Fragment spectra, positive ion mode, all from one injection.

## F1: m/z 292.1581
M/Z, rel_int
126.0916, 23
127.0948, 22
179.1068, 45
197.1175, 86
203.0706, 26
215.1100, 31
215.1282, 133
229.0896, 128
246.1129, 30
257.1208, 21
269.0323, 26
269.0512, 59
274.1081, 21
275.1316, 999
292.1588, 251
Tentative composition C13H26NO4S+. A better scan would help confirm this. Collision energy 15.
Peak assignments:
292.1588 precursor
275.1316 C13H23O4S+ (loss of NH3)
229.0896 C11H17O3S+ (loss of C2H9NO)
215.1282 C11H19O4+ (loss of C2H7NS)
197.1175 C11H17O3+ (loss of C2H9NOS)
179.1068 C11H15O2+

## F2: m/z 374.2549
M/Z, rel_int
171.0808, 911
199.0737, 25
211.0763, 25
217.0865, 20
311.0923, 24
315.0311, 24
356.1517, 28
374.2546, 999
Formula candidates: C19H36NO6+ (38% of fragment height). Collision energy 15.

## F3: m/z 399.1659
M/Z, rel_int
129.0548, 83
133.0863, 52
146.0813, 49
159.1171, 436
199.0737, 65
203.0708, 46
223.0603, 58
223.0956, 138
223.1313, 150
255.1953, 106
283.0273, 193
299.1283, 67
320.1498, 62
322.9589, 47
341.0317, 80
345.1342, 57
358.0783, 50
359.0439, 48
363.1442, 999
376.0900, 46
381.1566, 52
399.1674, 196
C19H27O9+; most likely C19H26O9 as [M+H]+. No structure assigned. Collision energy 15.
Peak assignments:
399.1674 precursor
363.1442 C19H23O7+ (loss of 2 H2O)
345.1342 C19H21O6+ (loss of 3 H2O)
299.1283 C18H19O4+
223.0603 C11H11O5+
203.0708 C12H11O3+
159.1171 C12H15+
133.0863 C6H13O3+
129.0548 C6H9O3+

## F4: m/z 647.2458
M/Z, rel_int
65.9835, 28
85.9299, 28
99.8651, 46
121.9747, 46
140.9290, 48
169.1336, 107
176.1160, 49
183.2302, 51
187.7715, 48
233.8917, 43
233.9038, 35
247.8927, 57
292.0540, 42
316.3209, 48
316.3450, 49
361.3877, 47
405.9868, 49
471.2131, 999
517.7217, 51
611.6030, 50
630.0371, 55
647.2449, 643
Neutral losses: C6H8O6 to 471.2131. Small ions: 169.1336 C9H17N2O+. Collision energy 15.

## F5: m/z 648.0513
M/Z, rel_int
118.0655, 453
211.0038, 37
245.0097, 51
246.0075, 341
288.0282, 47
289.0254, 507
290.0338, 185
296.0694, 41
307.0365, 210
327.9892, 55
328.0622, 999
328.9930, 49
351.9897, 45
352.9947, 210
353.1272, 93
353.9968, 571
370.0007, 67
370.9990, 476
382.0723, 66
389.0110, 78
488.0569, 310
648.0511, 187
Small ions: 118.0655 C8H8N+. Formula candidates: C15H28N3O19P2S+ (100% of fragment height). Collision energy 25.

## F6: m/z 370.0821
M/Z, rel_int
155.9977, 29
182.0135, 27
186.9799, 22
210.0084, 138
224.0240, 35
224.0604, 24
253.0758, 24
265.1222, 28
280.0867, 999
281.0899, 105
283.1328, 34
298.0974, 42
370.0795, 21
Unknown. Collision energy 20.

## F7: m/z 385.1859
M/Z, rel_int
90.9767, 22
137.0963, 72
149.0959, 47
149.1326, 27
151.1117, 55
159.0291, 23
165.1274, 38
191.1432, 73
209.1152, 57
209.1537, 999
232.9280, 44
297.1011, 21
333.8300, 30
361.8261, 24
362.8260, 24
C19H29O8+; most likely C19H28O8 as [M+H]+. No structure assigned. Collision energy 20.
Peak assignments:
209.1537 C13H21O2+
191.1432 C13H19O+
151.1117 C10H15O+
149.0959 C10H13O+
137.0963 C9H13O+

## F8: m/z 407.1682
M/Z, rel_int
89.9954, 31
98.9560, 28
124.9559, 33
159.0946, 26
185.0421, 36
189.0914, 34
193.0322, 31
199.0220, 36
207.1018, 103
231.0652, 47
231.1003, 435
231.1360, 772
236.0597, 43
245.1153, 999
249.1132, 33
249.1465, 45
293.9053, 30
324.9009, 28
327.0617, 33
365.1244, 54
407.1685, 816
Tentative composition C19H28NaO8+. Collision energy 20.
Peak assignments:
407.1685 precursor
249.1465 C13H22NaO3+
245.1153 C13H18NaO3+
231.1360 C13H20NaO2+
231.1003 C12H16NaO3+
207.1018 C12H15O3+

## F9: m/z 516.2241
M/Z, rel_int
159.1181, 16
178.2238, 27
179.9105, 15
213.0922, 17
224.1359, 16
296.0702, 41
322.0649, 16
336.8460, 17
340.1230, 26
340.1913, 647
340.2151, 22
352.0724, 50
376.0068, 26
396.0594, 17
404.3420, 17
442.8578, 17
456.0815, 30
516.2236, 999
Tentative composition C27H34NO9+. A better scan would help confirm this. Collision energy 20.
Peak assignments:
516.2236 precursor
340.1913 C21H26NO3+

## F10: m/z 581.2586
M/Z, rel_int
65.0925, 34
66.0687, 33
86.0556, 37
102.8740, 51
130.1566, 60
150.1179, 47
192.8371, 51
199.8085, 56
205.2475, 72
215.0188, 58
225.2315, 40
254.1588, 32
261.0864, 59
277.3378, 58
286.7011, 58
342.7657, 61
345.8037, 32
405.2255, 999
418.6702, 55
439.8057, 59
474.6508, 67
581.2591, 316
Tentative composition C27H42NaO12+. A better scan would help confirm this. Collision energy 20.
Peak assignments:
581.2591 precursor
405.2255 C21H34NaO6+
215.0188 C8H7O7+

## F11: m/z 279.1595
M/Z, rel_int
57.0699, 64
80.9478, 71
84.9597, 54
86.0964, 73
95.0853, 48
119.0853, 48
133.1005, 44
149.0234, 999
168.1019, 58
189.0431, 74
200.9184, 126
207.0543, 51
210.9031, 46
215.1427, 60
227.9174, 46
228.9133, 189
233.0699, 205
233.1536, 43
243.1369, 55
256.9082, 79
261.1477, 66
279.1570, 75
C16H23O4+; most likely C16H22O4 as [M+H]+. No structure assigned. Likely class: Benzene and substituted derivatives. Collision energy 25.
Peak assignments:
279.1570 precursor
233.1536 C15H21O2+ (loss of CH2O2)
215.1427 C15H19O+ (loss of CH2O2 + H2O)
149.0234 C8H5O3+
133.1005 C10H13+
119.0853 C9H11+
95.0853 C7H11+
57.0699 C4H9+
Chance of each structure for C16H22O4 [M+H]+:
Dibutyl phthalate, CCCCOC(=O)c1ccccc1C(=O)OCCCC: 0.24
Diisobutyl phthalate, CC(C)COC(=O)c1ccccc1C(=O)OCC(C)C: 0.07
O=C1CCC2(CC1)OOC1(O2)C2CC3CC(C2)CC1C3: 0.07
not listed: 0.62

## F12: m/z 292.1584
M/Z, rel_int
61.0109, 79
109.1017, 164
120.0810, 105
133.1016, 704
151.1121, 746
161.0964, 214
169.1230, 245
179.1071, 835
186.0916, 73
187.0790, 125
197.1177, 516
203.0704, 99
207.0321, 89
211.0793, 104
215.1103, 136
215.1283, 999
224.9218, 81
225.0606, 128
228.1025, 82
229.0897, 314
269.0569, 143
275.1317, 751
C13H26NO4S+; most likely C13H22O4S as [M+NH4]+. No structure assigned. Collision energy 25.
Peak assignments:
275.1317 C13H23O4S+ (loss of NH3)
229.0897 C11H17O3S+ (loss of C2H9NO)
215.1283 C11H19O4+ (loss of C2H7NS)
215.1103 C11H19O2S+ (loss of C2H7NO2)
211.0793 C11H15O2S+ (loss of C2H11NO2)
197.1177 C11H17O3+ (loss of C2H9NOS)
187.0790 C9H15O2S+
179.1071 C11H15O2+
169.1230 C10H17O2+
161.0964 C11H13O+
151.1121 C10H15O+
133.1016 C10H13+
109.1017 C8H13+
61.0109 C2H5S+

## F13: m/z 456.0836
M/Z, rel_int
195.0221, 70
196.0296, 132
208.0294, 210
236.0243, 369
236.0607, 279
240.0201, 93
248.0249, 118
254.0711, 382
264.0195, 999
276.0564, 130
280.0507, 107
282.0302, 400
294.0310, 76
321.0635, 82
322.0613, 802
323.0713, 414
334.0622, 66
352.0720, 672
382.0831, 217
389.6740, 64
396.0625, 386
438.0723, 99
Neutral losses: C2H4O2 to 396.0625, C2H2O3 to 382.0831, C6H8O6 to 280.0507. Collision energy 25.

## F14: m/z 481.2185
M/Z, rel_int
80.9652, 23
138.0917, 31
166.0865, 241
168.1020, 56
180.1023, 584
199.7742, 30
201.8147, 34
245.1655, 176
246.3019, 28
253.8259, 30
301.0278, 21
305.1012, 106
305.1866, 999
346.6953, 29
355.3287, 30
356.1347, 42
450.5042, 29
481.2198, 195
Neutral losses: C6H8O6 to 305.1866. Formula candidates: C23H33N2O9+ (63% of fragment height). If C23H33N2O9+: fragments: 356.1347 C16H22NO8+, 305.1866 C17H25N2O3+, 245.1655 C15H21N2O+, 180.1023 C10H14NO2+, 168.1020 C9H14NO2+, 166.0865 C9H12NO2+. Collision energy 25.

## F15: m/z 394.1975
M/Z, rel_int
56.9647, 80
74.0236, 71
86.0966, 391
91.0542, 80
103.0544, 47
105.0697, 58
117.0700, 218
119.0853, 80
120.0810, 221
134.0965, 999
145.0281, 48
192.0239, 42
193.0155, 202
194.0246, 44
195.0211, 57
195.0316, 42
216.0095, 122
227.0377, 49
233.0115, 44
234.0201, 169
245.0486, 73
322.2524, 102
Tentative composition C19H28N3O6+. Collision energy 60.
Peak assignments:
145.0281 C9H5O2+
134.0965 C9H12N+
120.0810 C8H10N+
119.0853 C9H11+
117.0700 C9H9+
105.0697 C8H9+
103.0544 C8H7+
91.0542 C7H7+
86.0966 C5H12N+
74.0236 C2H4NO2+

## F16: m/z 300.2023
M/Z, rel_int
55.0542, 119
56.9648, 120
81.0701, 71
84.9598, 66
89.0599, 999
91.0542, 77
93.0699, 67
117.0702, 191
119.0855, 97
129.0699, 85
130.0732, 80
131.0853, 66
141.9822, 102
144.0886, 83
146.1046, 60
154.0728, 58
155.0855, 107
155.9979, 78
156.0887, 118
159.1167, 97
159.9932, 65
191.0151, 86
[M+NH4]+ of C12H26O7; probably Hexaethylene glycol, OCCOCCOCCOCCOCCOCCO or a near isomer. Likely class: Organooxygen compounds. A better scan would help confirm this. Collision energy 50.
Peak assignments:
131.0853 C10H11+
129.0699 C10H9+
119.0855 C9H11+
117.0702 C9H9+
93.0699 C7H9+
91.0542 C7H7+
89.0599 C4H9O2+
81.0701 C6H9+
55.0542 C4H7+
Chance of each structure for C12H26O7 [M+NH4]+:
Hexaethylene glycol, OCCOCCOCCOCCOCCOCCO: 0.36
not listed: 0.64

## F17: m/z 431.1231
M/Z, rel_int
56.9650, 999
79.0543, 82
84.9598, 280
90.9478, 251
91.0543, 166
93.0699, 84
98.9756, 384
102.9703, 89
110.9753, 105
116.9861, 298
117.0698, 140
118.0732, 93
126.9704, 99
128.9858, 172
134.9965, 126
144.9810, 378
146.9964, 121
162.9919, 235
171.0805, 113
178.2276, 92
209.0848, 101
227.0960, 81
Small ions: 117.0698 C9H9+, 93.0699 C7H9+, 91.0543 C7H7+, 79.0543 C6H7+. Often a marker: 91.0543 (benzyl or tropylium); isomers are possible. Collision energy 80.

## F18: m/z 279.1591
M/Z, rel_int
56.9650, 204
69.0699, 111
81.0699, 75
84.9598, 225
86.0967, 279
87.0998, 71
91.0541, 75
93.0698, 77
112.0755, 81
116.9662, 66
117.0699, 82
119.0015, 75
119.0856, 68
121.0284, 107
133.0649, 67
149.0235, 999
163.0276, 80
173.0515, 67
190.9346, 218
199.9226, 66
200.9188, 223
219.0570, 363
Small ions: 119.0856 C9H11+, 117.0699 C9H9+, 112.0755 C6H10NO+, 93.0698 C7H9+, 91.0541 C7H7+, 86.0967 C5H12N+, 81.0699 C6H9+, 69.0699 C5H9+. Often a marker: 86.0967 (leucine or isoleucine immonium); isomers are possible. Collision energy 50.

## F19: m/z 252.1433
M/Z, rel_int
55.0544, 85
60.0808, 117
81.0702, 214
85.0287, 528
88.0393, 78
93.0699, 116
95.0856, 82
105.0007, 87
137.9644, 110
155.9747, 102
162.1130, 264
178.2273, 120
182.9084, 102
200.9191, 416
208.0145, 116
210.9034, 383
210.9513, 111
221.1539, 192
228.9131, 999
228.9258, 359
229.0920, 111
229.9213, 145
Small ions: 162.1130 C7H16NO3+, 95.0856 C7H11+, 93.0699 C7H9+, 88.0393 C3H6NO2+, 81.0702 C6H9+, 60.0808 C3H10N+, 55.0544 C4H7+. Collision energy 20.

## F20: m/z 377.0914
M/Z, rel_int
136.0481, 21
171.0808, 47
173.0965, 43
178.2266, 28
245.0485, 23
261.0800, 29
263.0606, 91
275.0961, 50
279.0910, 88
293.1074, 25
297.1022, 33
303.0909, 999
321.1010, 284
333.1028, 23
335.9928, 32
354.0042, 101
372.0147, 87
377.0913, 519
Likely metal adduct ion. Collision energy 20.

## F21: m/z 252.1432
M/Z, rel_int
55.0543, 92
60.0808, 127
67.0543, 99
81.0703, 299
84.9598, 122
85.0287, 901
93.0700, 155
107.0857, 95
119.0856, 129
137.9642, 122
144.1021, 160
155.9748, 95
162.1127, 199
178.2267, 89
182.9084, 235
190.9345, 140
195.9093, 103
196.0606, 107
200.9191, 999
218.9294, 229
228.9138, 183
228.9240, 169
Small ions: 162.1127 C7H16NO3+, 144.1021 C7H14NO2+, 119.0856 C9H11+, 107.0857 C8H11+, 93.0700 C7H9+, 81.0703 C6H9+, 67.0543 C5H7+, 60.0808 C3H10N+, 55.0543 C4H7+. Collision energy 30.

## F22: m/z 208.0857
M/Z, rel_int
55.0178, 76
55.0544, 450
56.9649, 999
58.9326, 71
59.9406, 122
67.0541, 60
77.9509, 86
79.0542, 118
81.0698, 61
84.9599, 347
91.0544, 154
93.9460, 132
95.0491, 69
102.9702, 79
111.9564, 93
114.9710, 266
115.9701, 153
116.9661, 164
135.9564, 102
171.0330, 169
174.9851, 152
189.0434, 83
Small ions: 91.0544 C7H7+, 79.0542 C6H7+, 67.0541 C5H7+, 55.0544 C4H7+, 55.0178 C3H3O+. Often a marker: 91.0544 (benzyl or tropylium); isomers are possible. Collision energy 60.

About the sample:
Study organism: Homo sapiens
Data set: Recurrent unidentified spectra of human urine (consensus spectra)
